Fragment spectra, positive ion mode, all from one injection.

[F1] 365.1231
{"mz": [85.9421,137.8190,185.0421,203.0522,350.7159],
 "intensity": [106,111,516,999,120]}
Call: Tentative formulas, best first: C19H25O3S2+, score 0.09. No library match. It comes off at 0.8 min.

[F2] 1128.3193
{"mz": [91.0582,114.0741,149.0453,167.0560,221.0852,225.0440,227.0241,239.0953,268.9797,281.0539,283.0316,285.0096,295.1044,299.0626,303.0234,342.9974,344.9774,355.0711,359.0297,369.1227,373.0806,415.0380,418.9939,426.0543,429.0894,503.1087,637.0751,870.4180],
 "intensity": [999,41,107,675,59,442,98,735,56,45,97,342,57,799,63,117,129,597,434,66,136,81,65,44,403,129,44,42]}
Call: Likely siloxane background ion. It comes off at 7.7 min.

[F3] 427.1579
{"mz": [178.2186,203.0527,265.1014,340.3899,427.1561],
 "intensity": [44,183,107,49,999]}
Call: Tentative composition C18H28NaO10+. It comes off at 1.4 min.

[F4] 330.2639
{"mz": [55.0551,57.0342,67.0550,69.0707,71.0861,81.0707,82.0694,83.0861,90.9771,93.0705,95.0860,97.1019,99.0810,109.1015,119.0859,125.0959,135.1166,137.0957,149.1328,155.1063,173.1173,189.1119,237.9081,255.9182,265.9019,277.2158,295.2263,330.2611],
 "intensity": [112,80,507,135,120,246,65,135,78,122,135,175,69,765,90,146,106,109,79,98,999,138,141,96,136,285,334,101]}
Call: Likely formula C18H32O4 ([M+NH4]+, ion C18H36NO4+). It comes off at 2.8 min.
Annotated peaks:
330.2611 C18H36NO4+ precursor
295.2263 C18H31O3+ (loss of H2O + NH3)
277.2158 C18H29O2+ (loss of 2 H2O + NH3)
189.1119 C9H17O4+
173.1173 C9H17O3+
155.1063 C9H15O2+
149.1328 C11H17+
137.0957 C9H13O+
135.1166 C10H15+
125.0959 C8H13O+
119.0859 C9H11+
109.1015 C8H13+
99.0810 C6H11O+
97.1019 C7H13+
95.0860 C7H11+
93.0705 C7H9+
83.0861 C6H11+
81.0707 C6H9+
71.0861 C5H11+
69.0707 C5H9+
67.0550 C5H7+
57.0342 C3H5O+
55.0551 C4H7+

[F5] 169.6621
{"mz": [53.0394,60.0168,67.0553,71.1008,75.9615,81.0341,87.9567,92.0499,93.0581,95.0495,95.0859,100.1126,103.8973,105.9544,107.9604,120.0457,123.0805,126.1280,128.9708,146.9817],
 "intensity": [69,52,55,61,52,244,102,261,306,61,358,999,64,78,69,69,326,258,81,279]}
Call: Formula: undetermined. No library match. It comes off at 1.3 min.

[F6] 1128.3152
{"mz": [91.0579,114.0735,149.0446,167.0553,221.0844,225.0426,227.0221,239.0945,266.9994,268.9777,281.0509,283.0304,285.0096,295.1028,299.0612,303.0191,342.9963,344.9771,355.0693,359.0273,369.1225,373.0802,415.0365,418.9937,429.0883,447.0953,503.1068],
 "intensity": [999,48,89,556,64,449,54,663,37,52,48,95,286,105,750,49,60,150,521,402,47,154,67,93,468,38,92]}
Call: Likely siloxane background ion. It comes off at 7.2 min.

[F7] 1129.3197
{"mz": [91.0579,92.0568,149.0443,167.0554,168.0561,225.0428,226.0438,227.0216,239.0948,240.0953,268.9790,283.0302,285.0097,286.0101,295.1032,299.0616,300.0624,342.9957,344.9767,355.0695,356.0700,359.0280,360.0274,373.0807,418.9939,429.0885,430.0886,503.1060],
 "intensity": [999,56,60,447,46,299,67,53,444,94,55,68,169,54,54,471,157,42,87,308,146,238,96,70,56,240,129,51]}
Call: Likely siloxane background ion. It comes off at 7.4 min.

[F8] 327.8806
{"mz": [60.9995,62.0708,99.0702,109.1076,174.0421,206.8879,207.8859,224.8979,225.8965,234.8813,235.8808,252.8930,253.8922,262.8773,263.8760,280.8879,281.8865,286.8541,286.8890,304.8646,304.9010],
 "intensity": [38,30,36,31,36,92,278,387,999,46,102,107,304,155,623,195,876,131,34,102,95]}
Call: Likely inorganic or metal-containing ion. It comes off at 8.5 min.

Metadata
Mass spectrometer: Orbitrap
Sample metadata: run type: pooled QC
